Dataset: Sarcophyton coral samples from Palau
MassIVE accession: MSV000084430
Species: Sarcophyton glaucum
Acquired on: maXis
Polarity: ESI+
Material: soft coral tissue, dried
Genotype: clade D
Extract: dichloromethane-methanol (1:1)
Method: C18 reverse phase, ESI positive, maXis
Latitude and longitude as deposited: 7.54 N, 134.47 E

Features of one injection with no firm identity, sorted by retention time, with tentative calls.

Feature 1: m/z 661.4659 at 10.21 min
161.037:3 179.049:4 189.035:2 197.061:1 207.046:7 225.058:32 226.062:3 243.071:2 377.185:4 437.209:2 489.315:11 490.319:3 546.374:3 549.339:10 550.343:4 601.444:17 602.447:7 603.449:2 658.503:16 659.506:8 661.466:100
Mass differences fit C2H4O2 to 601.444. Fragment formulas: 601.444 C35H62NaO6+, 549.339 C29H50NaO8+. Best ion formula, uncertain: C37H66NaO8+.

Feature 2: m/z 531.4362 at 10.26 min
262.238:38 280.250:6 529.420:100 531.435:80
Formula candidates: C29H59N2O6+, score 0.40.

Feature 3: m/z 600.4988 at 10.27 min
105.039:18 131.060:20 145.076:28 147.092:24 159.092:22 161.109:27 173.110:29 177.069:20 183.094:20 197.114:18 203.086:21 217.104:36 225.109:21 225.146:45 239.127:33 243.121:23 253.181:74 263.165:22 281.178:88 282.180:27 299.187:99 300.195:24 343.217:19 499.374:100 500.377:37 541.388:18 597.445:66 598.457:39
Not annotated.

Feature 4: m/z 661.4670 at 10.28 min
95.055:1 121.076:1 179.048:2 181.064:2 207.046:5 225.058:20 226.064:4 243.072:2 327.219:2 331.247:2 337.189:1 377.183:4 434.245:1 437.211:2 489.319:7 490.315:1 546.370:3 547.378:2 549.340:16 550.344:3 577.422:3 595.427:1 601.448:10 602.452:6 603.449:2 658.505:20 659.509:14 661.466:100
Assigned ions: 601.448 C37H61O6+, 549.340 C29H50NaO8+, 489.319 C27H46NaO6+. Best ion formula, uncertain: C37H66NaO8+.

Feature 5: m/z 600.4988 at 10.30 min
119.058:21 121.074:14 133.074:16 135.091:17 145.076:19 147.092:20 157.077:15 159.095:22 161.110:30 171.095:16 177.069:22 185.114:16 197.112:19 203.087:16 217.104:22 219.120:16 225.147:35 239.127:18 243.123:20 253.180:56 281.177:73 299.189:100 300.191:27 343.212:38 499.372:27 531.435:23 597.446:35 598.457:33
No confident match or formula.

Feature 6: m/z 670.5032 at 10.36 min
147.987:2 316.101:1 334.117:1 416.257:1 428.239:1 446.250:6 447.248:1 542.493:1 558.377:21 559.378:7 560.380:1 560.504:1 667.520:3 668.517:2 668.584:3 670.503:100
Formula candidates: C34H73NO9P+, score 0.18.

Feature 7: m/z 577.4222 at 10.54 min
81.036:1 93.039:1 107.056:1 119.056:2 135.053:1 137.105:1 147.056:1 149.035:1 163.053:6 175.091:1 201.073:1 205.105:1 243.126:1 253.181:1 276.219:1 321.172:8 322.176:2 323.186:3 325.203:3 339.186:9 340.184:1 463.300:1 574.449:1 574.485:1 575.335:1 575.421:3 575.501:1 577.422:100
Unassigned.

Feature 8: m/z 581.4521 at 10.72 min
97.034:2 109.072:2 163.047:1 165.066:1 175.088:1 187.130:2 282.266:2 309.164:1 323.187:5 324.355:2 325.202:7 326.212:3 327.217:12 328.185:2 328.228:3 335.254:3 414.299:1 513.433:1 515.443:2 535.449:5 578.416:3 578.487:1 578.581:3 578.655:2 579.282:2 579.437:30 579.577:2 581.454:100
Formula candidates: C33H61N2O6+, score 0.22.

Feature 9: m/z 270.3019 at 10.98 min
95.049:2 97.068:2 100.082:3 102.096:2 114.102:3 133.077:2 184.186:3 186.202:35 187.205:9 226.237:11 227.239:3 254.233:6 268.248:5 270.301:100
Unassigned.

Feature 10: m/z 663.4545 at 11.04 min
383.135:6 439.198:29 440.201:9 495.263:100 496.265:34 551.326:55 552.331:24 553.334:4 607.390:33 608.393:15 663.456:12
Mass differences fit C4H8 to 607.390. The ion is C42H64O4P+.

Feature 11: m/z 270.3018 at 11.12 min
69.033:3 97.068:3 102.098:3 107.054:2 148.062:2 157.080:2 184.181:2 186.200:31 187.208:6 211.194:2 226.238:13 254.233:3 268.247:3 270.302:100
Low-mass fragments fit 69.033 C4H5O+.

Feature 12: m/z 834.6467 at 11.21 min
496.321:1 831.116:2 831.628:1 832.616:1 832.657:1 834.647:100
Best ion formula, uncertain: C47H89NNaO9+. Another ion of the same compound would help confirm this.

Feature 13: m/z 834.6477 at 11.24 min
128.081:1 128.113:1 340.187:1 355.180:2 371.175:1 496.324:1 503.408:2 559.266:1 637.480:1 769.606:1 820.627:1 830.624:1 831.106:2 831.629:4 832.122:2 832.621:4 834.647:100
Best ion formula, uncertain: C47H89NNaO9+. Another ion of the same compound would help confirm this.

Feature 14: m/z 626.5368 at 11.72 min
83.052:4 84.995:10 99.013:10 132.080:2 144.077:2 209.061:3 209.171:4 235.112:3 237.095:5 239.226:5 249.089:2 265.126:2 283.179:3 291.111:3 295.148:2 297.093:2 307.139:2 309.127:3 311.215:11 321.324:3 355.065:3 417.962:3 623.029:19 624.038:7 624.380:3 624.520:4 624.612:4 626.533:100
Low-mass fragments fit 144.077 C5H10N3O2+, 132.080 C9H10N+.

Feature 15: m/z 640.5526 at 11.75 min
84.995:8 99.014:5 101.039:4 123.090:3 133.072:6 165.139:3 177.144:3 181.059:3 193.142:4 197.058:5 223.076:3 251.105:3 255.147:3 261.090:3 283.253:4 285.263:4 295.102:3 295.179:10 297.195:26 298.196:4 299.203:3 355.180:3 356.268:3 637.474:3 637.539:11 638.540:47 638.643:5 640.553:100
Low-mass fragments fit 165.139 C10H17N2+, 101.039 C8H5+.

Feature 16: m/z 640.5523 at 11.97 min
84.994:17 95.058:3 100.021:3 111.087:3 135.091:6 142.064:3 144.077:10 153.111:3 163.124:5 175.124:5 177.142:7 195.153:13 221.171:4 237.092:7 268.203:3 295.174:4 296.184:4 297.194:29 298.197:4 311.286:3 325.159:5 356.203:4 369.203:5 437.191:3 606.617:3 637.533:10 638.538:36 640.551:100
Low-mass fragments fit 144.077 C5H10N3O2+, 135.091 C8H11N2+.

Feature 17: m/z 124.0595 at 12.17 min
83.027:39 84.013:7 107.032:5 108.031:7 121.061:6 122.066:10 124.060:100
Mass differences fit NH3 to 107.032. Best ion formula, uncertain: C2H7N5Na+. A better scan would help confirm this.

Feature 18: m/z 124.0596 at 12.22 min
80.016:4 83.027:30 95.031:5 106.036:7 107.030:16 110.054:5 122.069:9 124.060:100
Best ion formula, uncertain: C2H7N5Na+. A better scan would help confirm this.

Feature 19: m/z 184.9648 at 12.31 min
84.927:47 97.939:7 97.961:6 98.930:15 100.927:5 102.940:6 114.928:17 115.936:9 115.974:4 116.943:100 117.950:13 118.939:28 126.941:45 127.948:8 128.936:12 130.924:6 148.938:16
Reads as inorganic or metal-containing ion.
